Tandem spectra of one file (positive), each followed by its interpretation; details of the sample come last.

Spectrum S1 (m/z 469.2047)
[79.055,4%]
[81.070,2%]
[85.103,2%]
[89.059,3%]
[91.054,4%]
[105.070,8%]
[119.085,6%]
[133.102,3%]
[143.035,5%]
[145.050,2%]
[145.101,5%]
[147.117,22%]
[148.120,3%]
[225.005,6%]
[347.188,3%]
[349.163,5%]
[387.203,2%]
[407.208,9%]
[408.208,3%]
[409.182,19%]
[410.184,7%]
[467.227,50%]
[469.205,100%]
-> By mass alone: 147.117 C11H15+, 145.101 C11H13+, 119.085 C9H11+, 105.070 C8H9+. Formula: undetermined. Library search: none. Retention time: 214 s.

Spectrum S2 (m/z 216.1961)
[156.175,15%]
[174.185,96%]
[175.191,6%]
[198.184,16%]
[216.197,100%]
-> C12H26NO2+; most likely C12H25NO2 as [M+H]+. No structure assigned. This scan alone may not settle the call. Estimated probability 0.91. Retention time: 203 s.
Peak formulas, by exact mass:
  156.175: C10H22N+
  174.185: C10H24NO+
  216.197: C12H26NO2+ (precursor)
Chance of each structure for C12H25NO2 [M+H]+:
  CC(=O)NCCCCCCCCCCO (in silico): 13%
  CCCCCCCCN(CCO)C(C)=O (in silico): 4%
  none of these: 83%

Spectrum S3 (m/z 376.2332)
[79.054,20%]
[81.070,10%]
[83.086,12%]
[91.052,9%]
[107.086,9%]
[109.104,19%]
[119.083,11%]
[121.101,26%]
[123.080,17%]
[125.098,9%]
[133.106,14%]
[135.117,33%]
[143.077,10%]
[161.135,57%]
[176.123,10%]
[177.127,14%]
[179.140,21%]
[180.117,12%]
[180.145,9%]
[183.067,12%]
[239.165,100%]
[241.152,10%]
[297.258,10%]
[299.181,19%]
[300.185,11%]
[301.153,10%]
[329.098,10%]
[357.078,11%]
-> Ion formula probably C18H34NO7+. Estimated probability 0.82. Retention time: 206 s.
Peak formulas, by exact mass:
  79.054: C6H7+
  81.070: C6H9+
  83.086: C6H11+
  107.086: C8H11+
  121.101: C9H13+
  123.080: C8H11O+
  135.117: C10H15+
  177.127: C12H17O+
  239.165: C14H23O3+

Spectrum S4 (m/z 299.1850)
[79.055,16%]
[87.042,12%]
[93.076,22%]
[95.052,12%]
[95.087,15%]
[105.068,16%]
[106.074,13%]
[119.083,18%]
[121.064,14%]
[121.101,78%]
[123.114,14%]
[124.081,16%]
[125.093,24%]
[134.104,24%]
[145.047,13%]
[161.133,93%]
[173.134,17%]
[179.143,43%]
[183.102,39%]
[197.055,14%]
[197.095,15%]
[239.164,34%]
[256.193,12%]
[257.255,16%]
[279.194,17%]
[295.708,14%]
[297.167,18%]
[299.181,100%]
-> Losses from the precursor: C2H4O2 to 239.164. By mass alone: 161.133 C12H17+, 79.055 C6H7+. Formula: undetermined. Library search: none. Retention time: 206 s.

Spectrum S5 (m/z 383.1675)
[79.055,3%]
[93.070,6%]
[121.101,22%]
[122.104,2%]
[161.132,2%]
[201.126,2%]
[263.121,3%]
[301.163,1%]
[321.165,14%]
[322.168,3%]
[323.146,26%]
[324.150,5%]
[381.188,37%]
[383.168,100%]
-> C17H28NaO8+; most likely C17H28O8 as [M+Na]+. No structure assigned. Retention time: 203 s.

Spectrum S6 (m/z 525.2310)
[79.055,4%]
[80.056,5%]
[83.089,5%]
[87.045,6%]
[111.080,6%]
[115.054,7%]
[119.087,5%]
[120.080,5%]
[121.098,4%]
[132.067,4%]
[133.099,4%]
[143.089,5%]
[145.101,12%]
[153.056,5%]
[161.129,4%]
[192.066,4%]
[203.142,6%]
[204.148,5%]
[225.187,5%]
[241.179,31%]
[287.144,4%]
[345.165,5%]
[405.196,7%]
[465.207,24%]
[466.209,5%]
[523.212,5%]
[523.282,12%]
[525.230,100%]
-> By mass alone: 161.129 C7H17N2O2+, 145.101 C11H13+, 115.054 C9H7+, 79.055 C6H7+. Formula: undetermined. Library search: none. Retention time: 211 s.

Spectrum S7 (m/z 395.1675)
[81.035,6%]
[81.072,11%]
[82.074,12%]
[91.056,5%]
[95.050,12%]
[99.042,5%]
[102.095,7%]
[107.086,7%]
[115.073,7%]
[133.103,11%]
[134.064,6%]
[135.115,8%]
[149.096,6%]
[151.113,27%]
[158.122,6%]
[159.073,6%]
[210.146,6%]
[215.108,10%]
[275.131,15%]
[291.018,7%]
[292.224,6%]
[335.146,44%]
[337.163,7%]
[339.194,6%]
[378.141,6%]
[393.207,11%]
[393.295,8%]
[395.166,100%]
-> Losses from the precursor: NH3 to 378.141, C2H4O2 to 335.146. By mass alone: 149.096 C10H13O+, 107.086 C8H11+, 95.050 C6H7O+. Formula: undetermined. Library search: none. Retention time: 212 s.

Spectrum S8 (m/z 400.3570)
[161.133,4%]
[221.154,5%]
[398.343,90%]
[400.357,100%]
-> Composition C27H46NO+; not identified further. This scan alone may not settle the call. Retention time: 230 s.

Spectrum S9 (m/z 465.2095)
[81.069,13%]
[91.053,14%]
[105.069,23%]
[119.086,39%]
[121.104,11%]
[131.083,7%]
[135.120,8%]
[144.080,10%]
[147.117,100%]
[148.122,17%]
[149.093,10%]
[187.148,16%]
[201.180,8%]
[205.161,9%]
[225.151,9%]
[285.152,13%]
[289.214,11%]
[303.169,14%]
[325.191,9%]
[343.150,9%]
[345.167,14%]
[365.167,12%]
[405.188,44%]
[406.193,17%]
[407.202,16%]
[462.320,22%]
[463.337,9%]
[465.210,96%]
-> Ion formula probably C22H34NaO9+. This scan alone may not settle the call. Estimated probability 0.83. Retention time: 212 s.
Peak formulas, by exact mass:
  81.069: C6H9+
  105.069: C8H9+
  119.086: C9H11+
  147.117: C11H15+
  149.093: C8H14NaO+
  187.148: C14H19+
  289.214: C17H30NaO2+
  345.167: C18H26NaO5+
  405.188: C20H30NaO7+
  465.210: C22H34NaO9+ (precursor)

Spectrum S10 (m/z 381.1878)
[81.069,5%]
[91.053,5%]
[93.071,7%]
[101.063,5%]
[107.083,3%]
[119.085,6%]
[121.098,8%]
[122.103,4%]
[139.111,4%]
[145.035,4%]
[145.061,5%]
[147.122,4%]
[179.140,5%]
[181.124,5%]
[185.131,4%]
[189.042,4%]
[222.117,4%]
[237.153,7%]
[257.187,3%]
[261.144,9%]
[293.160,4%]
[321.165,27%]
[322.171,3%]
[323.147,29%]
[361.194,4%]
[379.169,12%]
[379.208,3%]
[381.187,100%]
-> Ion formula probably C18H30NaO7+. This scan alone may not settle the call. Retention time: 209 s.

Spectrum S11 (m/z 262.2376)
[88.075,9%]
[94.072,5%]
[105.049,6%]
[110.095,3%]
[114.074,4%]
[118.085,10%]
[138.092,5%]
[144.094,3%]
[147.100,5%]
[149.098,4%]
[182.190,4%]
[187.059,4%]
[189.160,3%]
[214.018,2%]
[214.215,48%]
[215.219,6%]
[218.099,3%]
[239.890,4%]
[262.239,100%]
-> Ion formula probably C14H32NO3+. This scan alone may not settle the call. Retention time: 209 s.

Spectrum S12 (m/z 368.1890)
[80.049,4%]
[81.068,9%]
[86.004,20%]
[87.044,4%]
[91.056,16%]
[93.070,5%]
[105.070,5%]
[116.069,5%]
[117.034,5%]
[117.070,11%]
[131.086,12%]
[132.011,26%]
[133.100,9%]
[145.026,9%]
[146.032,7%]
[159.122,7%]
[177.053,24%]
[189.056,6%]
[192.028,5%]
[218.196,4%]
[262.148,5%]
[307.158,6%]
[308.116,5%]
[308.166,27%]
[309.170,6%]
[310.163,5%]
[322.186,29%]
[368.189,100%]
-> Ion formula probably C19H30NO4S+. This scan alone may not settle the call. Retention time: 202 s.

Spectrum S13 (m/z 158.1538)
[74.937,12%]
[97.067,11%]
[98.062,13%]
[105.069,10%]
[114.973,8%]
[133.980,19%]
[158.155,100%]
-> Ion formula probably C9H20NO+. Retention time: 210 s.

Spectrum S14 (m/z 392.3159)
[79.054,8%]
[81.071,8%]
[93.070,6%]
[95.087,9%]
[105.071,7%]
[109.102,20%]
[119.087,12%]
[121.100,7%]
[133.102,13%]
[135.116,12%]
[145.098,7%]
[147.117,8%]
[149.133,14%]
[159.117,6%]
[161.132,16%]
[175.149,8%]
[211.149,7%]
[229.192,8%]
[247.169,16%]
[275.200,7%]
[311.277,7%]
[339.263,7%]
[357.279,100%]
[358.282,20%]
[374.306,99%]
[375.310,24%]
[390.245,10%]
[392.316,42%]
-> Tentatively CC(CCC(=O)O)C1CCC2C3C(O)CC4CC(N)CCC4(C)C3CCC12C or a related isomer (C24H41NO3, [M+H]+). Estimated probability 0.50. Retention time: 217 s.
Peak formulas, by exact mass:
  79.054: C6H7+
  81.071: C6H9+
  93.070: C7H9+
  105.071: C8H9+
  109.102: C8H13+
  133.102: C10H13+
  135.116: C10H15+
  147.117: C11H15+
  149.133: C11H17+
  159.117: C12H15+
  161.132: C12H17+
  175.149: C13H19+
  211.149: C16H19+
  357.279: C24H37O2+
  374.306: C24H40NO2+
  392.316: C24H42NO3+ (precursor)
Chance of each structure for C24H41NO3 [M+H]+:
  CC(CCC(=O)O)C1CCC2C3C(O)CC4CC(N)CCC4(C)C3CCC12C: 12%
  CC(CCC(=O)O)C1CCC2C3CCC4CC(N)CCC4(C)C3CC(O)C12C: 8%
  none of these: 80%

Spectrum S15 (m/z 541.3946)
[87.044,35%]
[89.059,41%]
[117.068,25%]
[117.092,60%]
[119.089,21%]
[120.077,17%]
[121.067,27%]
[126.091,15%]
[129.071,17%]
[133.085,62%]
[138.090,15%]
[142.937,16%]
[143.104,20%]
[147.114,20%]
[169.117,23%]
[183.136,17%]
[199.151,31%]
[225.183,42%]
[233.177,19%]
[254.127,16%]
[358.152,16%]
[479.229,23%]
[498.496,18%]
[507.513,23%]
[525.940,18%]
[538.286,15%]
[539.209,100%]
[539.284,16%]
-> Composition C27H57O10+; not identified further. This scan alone may not settle the call. Much of the strong signal is not assigned to this ion. Retention time: 207 s.

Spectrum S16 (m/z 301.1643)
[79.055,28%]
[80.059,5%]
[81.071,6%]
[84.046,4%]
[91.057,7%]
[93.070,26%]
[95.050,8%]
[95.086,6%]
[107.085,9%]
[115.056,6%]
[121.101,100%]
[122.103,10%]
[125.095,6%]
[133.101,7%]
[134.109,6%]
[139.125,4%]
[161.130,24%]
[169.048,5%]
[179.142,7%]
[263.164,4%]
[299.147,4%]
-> Composition C15H25O6+; not identified further. This scan alone may not settle the call. Estimated probability 0.96. Retention time: 204 s.
Peak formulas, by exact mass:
  79.055: C6H7+
  81.071: C6H9+
  93.070: C7H9+
  95.050: C6H7O+
  95.086: C7H11+
  107.085: C8H11+
  121.101: C9H13+
  133.101: C10H13+

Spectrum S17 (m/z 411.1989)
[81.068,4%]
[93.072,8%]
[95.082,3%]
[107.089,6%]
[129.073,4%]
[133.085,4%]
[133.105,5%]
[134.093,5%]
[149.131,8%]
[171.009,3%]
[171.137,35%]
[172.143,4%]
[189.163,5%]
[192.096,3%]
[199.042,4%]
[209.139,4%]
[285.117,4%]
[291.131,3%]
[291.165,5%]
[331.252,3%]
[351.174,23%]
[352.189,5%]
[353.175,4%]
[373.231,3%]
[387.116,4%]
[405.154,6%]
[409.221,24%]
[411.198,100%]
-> Ion formula probably C19H32NaO8+. Retention time: 228 s.

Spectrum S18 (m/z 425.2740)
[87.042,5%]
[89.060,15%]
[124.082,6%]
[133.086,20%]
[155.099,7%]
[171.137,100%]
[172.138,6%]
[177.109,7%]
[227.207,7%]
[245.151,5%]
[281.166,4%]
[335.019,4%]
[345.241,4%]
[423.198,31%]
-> By mass alone: 133.086 C6H13O3+, 89.060 C4H9O2+. Commonly read as 133.086 (polyethylene glycol unit), though other structures fit. Formula: undetermined. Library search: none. Retention time: 228 s.

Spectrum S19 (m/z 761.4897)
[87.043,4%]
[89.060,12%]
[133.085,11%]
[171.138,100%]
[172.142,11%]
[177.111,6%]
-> [M+H]+ of C36H72O16; best candidate, uncertain: CCCCCCCC(=O)OCCOCCOCCOCCOCCOCCOCCOCCOCCOCCOCCOCCOCCOCCO. Class: Fatty Acyls. Estimated probability 0.67. Retention time: 227 s.
Peak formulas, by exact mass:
  87.043: C4H7O2+
  89.060: C4H9O2+
  133.085: C6H13O3+
  171.138: C10H19O2+
Chance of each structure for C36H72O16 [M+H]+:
  CCCCCCCC(=O)OCCOCCOCCOCCOCCOCCOCCOCCOCCOCCOCCOCCOCCOCCO: 67%
  CCCCC(CC)C(=O)OCCOCCOCCOCCOCCOCCOCCOCCOCCOCCOCCOCCOCCOCCO: 6%
  none of these: 27%

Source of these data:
Species: Homo sapiens
Acquired on: maXis
Material: feces (swab extract)
Extract: 90% ethanol
Study: AMG 500 09202016
